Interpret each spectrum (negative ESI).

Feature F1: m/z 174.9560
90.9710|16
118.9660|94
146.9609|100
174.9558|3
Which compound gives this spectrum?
Reads as calcium adduct ion (CaC3H3O6-). RT 3.8 min. CE 35.

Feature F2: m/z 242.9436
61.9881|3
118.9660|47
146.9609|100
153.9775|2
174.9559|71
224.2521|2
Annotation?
Reads as inorganic or metal-containing ion. This scan alone may not settle the call. RT 3.7 min. CE 35.

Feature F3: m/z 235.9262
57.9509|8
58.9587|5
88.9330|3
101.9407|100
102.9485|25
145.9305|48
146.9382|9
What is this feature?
Reads as inorganic or metal-containing ion. RT 3.8 min. CE 35.

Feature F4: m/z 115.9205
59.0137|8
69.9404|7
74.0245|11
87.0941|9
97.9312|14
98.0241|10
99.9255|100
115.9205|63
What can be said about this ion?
Not annotated. RT 3.8 min. CE 35.

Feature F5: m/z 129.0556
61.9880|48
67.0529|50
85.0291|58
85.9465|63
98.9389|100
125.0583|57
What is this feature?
Best ion formula, uncertain: C6H9O3-. This scan alone may not settle the call. Some main peaks are unassigned, so the spectrum may be mixed. RT 3.7 min. CE 35.

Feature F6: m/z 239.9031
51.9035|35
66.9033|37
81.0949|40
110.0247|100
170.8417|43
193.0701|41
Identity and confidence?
Reads as inorganic or metal-containing ion. This scan alone may not settle the call. RT 3.7 min. CE 35.

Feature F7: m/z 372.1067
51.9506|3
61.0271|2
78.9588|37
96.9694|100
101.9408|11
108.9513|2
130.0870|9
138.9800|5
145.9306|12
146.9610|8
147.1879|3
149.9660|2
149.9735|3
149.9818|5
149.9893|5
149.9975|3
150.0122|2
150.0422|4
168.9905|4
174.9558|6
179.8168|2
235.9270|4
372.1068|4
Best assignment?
Candidate ion formulas, none certain: C12H23NO10P- 0.79. The first would be C12H24NO10P as [M-H]-. Under C12H23NO10P-: fragments: 138.9800 C2H4O5P-, 130.0870 C6H12NO2-, 96.9694 H2O4P-, 78.9588 O3P-. RT 3.7 min. CE 35.

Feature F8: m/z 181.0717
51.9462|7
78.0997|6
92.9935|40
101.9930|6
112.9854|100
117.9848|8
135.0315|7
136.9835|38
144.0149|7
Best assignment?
Best ion formula, uncertain: C6H13O6-. Some main peaks are unassigned, so the spectrum may be mixed. RT 3.7 min. CE 35.

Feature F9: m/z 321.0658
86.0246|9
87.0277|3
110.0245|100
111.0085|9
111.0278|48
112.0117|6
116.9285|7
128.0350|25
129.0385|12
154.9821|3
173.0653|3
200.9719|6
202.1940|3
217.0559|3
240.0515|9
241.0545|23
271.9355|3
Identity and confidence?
Likely formula C11H15NO10 ([M-H]-, ion C11H14NO10-). What was isolated is the M+1 isotope of that ion. RT 3.7 min. CE 35.

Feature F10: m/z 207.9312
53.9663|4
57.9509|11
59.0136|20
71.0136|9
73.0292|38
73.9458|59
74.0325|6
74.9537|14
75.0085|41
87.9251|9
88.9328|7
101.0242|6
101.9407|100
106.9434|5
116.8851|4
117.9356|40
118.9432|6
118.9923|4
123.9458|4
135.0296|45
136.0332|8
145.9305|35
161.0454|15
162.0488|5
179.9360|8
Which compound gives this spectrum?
Reads as iron adduct ion (FeC3H4O7-). RT 3.8 min. CE 35.

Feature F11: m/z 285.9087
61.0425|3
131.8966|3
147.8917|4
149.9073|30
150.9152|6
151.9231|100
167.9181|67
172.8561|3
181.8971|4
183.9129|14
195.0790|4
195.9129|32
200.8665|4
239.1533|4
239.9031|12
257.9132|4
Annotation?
Reads as inorganic or metal-containing ion. RT 3.7 min. CE 35.

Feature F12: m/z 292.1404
51.9763|4
101.0241|5 <C4H5O3->
130.0871|100 <C6H12NO2->
219.2669|3
245.8694|4
What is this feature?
Likely formula C12H23NO7 ([M-H]-, ion C12H22NO7-). RT 3.7 min. CE 35.

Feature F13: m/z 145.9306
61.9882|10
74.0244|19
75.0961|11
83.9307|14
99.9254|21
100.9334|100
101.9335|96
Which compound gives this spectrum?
Reads as inorganic or metal-containing ion. RT 3.7 min. CE 35.

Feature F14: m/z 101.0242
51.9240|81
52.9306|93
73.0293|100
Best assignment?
Best ion formula, uncertain: C4H5O3-. This scan alone may not settle the call. The spectrum may be mixed. RT 3.7 min. CE 35.

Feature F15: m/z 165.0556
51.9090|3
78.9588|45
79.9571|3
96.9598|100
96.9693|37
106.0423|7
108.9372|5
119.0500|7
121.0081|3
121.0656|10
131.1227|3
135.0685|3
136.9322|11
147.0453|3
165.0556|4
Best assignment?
Ion formula C9H9O3-; adduct and structure open. Some main peaks are unassigned, so the spectrum may be mixed. The spectrum may be mixed. RT 3.7 min. CE 35.

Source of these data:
Organism or sample type: Homo sapiens
Acquired on: Thermo Fusion Tribrid Orbitrap
Clinical group: ulcerative colitis
Treatment: before FMT-AID
Material: colon biopsy
Run details: chromatography: Reversed phase; ACQUITY UPLC CSH C18 (100 x 1 mm, 1.7 um); factor: Pre-FMT; sample source: Biopsy
Study: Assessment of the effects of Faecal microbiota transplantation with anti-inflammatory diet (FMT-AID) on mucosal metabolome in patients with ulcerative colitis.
